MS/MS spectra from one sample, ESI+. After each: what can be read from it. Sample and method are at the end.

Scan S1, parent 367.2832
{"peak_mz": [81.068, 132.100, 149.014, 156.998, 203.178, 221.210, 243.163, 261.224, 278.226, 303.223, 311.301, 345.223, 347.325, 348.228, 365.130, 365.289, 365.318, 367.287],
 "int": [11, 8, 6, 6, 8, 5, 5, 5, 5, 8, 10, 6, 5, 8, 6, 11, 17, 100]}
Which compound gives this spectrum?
Unknown. Retention 10.2 min.

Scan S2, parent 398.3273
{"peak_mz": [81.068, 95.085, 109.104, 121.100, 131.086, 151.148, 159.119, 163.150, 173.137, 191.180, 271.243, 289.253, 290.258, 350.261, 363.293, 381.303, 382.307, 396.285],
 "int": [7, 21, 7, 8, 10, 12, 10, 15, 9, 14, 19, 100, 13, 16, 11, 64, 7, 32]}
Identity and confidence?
Ion formula probably C23H44NO4+. This scan alone may not settle the call. Estimated probability 0.72. Retention 9.5 min.

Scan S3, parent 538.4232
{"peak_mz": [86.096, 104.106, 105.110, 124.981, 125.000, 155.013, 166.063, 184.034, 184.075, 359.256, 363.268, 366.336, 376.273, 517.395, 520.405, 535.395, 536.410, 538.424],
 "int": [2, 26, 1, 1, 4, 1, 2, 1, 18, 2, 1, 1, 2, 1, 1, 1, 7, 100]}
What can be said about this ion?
Assigned ions: 125.000 C2H6O4P+, 104.106 C5H14NO+. A weak lead: LPC O-20:0, C28H60NO6P, [M+H]+. Estimated probability 0.67. Retention 9.8 min.

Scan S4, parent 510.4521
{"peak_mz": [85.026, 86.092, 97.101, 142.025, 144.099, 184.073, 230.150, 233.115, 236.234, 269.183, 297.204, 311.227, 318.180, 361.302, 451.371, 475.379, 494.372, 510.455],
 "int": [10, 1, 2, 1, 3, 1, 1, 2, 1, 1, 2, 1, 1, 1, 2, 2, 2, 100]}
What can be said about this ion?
Ion formula probably C31H60NO4+. This scan alone may not settle the call. Retention 10.8 min.

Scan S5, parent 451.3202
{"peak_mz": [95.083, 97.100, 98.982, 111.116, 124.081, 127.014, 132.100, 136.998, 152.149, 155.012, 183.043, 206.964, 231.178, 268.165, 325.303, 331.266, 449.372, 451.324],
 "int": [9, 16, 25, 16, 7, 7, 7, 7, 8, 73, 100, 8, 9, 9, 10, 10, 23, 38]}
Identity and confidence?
A weak lead: LPA O-20:1, C23H47O6P, [M+H]+. Retention 11.1 min.

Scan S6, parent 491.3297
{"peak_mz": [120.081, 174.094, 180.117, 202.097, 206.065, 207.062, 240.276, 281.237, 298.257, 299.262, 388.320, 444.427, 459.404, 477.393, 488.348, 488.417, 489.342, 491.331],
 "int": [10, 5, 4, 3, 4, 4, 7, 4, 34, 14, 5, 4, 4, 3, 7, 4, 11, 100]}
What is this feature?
Low-mass fragments fit 120.081 C8H10N+. Often a marker: 120.081 (phenylalanine immonium); isomers are possible. Retention 11.2 min.

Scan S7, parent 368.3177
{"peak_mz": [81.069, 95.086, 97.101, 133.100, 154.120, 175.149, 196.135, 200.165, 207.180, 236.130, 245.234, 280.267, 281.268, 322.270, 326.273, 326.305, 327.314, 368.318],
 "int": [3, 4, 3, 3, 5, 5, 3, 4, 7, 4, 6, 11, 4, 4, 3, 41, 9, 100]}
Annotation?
Precursor loses C2H2O to 326.305. Assigned ions: 326.305 C20H40NO2+, 200.165 C11H22NO2+. Ion formula probably C22H42NO3+. Estimated probability 0.87. Retention 10.9 min.

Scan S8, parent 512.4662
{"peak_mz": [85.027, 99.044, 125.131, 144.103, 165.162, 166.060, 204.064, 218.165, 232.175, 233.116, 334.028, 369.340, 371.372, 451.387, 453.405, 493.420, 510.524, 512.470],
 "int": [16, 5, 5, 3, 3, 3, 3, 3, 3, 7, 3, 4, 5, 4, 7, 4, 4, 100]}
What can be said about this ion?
Ion formula probably C31H62NO4+. This scan alone may not settle the call. Retention 11.7 min.

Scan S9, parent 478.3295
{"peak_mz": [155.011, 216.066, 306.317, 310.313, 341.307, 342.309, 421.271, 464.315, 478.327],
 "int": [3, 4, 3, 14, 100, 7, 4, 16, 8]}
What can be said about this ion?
Fragments: 464.315 C23H47NO6P+, 421.271 C21H42O6P+, 341.307 C21H41O3+. Ion formula probably C24H49NO6P+. Estimated probability 0.85. Retention 8.4 min.
Ranked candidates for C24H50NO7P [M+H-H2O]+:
  25% CCCCCCCCCCCCCCCCCC(=O)OCC(O)COP(=O)(O)OCCNC
  75% none of these

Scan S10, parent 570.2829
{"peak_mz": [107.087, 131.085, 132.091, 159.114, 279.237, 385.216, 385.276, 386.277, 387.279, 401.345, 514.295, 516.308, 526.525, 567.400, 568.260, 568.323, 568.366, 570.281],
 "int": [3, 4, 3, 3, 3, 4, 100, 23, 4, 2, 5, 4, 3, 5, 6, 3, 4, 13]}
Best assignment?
Ion formula probably C28H45NO9P+. This scan alone may not settle the call. Estimated probability 0.90. Retention 7.1 min.

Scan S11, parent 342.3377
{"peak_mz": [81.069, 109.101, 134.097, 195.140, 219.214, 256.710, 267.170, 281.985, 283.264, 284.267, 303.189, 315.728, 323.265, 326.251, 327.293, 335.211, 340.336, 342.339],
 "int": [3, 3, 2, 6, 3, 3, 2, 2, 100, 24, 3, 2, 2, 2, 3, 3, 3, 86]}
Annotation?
Precursor loses C3H9N to 283.264. Ion formula probably C21H44NO2+. Estimated probability 0.88. Retention 8.5 min.

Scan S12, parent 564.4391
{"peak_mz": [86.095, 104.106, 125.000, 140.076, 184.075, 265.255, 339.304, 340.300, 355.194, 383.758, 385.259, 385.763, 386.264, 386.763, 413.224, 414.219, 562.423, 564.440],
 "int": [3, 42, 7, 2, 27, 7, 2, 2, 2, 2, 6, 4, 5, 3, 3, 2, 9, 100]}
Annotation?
Peaks explained: 125.000 C2H6O4P+, 104.106 C5H14NO+. C30H63NO6P+; most likely C30H62NO6P as [M+H]+. No structure assigned. Estimated probability 0.96. Retention 10.0 min.

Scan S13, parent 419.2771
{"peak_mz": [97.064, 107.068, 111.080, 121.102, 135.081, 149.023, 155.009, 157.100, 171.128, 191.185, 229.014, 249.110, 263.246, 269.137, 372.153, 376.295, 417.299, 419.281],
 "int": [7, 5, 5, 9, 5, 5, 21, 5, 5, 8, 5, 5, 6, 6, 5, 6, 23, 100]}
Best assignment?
Low-mass fragments fit 157.100 C12H13+, 135.081 C9H11O+, 121.102 C9H13+. Retention 10.2 min.

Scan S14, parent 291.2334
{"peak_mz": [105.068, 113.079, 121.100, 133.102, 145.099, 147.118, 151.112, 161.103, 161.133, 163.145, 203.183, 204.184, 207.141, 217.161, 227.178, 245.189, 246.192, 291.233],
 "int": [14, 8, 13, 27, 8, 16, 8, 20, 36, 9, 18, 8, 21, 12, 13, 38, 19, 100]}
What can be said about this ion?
Fragment formulas: 245.189 C17H25O+, 227.178 C17H23+, 161.133 C12H17+, 147.118 C11H15+, 133.102 C10H13+, 121.100 C9H13+. Ion formula C19H31O2+; adduct and structure open. Retention 8.6 min.

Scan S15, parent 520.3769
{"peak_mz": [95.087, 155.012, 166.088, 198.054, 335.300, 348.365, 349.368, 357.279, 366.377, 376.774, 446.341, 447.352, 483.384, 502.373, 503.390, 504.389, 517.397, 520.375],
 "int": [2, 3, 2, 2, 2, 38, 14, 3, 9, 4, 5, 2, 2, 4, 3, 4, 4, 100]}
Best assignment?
Peaks explained: 446.341 C24H49NO4P+, 357.279 C24H37O2+, 198.054 C5H13NO5P+. Ion formula probably C27H55NO6P+. Retention 9.8 min.

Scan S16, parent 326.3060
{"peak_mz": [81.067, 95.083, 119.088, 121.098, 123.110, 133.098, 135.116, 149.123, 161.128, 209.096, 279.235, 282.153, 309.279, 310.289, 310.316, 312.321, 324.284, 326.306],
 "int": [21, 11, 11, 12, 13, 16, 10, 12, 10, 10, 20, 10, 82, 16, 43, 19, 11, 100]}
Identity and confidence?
Precursor loses NH3 to 309.279. Ion formula C20H40NO2+; adduct and structure open. Retention 8.2 min.

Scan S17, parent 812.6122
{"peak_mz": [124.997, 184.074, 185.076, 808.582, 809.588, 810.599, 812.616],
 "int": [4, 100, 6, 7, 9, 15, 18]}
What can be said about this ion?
Likely the lipid PC 38:4 (C46H84NO8P, [M+H]+). The selected precursor is its M+2 isotope peak. Estimated probability 0.81. Retention 11.5 min.

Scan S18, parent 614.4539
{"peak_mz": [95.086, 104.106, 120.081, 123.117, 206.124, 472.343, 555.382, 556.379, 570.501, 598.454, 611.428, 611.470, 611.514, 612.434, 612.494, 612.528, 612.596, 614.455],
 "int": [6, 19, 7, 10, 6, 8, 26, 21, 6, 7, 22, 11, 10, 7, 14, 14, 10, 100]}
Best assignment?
Ion formula C32H66NNaO6P+; adduct and structure open. Another ion of the same compound would help confirm this. Retention 11.0 min.

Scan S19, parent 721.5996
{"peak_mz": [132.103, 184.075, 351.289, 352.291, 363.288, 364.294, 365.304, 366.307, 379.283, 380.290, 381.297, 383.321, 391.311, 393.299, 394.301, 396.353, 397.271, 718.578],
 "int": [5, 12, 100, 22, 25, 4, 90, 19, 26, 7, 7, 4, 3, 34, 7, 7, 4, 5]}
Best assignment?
Ion formula probably C44H81O7+. This scan alone may not settle the call. Estimated probability 0.79. Retention 10.5 min.

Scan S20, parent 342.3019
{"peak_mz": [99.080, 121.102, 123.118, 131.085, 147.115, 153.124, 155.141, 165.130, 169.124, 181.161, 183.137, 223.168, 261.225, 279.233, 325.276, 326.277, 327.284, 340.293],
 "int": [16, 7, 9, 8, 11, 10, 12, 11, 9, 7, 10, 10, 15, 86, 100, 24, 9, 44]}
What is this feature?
Ion formula C20H40NO3+; adduct and structure open. This scan alone may not settle the call. Retention 10.2 min.

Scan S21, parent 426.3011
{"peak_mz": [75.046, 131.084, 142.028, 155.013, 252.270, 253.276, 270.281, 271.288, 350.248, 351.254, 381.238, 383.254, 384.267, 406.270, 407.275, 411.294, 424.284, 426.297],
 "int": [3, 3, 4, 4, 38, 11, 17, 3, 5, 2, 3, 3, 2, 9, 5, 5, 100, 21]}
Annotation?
Candidate ion formulas, none certain: C27H40NO3+ (60% of fragment height). Top candidate: [M+H]+ of C27H39NO3. Assuming C27H40NO3+: assigned ions: 350.248 C24H32NO+, 252.270 C17H34N+. Retention 7.3 min.

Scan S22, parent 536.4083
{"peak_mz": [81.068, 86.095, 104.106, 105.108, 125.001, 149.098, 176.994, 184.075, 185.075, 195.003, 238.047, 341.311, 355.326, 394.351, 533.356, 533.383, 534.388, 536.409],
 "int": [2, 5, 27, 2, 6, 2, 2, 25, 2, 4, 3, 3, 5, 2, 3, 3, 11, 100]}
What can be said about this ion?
Main product ions: 125.001 C2H6O4P+, 104.106 C5H14NO+. A weak lead: LPC O-20:1, C28H58NO6P, [M+H]+. Retention 9.0 min.

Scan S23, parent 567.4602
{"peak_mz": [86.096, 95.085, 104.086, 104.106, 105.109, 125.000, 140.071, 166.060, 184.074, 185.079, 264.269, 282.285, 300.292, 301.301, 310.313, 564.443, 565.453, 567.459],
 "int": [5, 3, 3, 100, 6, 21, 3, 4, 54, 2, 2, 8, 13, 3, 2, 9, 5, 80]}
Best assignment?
A weak lead: LPC O-22:0, C30H64NO6P, [M+H]+. The selected precursor is its M+1 isotope peak. Estimated probability 0.66. Retention 10.9 min.

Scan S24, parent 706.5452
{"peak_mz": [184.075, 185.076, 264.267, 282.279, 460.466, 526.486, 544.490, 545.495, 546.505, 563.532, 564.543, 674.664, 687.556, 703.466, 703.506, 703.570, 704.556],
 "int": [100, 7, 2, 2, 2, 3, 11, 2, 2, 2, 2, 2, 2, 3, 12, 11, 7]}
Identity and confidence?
Precursor loses C6H10O5 to 544.490. Likely the lipid PC 30:0 (C38H76NO8P, [M+H]+). This scan alone may not settle the call. Estimated probability 0.73. Retention 11.1 min.

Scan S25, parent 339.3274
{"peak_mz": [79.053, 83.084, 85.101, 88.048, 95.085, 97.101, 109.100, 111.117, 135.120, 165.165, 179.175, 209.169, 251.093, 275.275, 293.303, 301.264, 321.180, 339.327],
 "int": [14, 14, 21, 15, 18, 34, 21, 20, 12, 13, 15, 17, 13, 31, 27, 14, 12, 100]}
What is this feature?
Fragments: 97.101 C7H13+, 85.101 C6H13+. A weak lead: FA 18:1 ester of butanol, C22H42O2, [M+H]+. Retention 11.2 min.

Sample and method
Source: Mus musculus
Instrument: maXis
Sample metadata: strain: C57Bl/6; extract: ethanol-water (9:1); antibiotics: none; treatment: high-fat diet; health: obese no IgA; material: feces; method: reverse phase C18, ESI positive, maXis Impact HD; time: 11 months; genotype: Iga knockout
Title: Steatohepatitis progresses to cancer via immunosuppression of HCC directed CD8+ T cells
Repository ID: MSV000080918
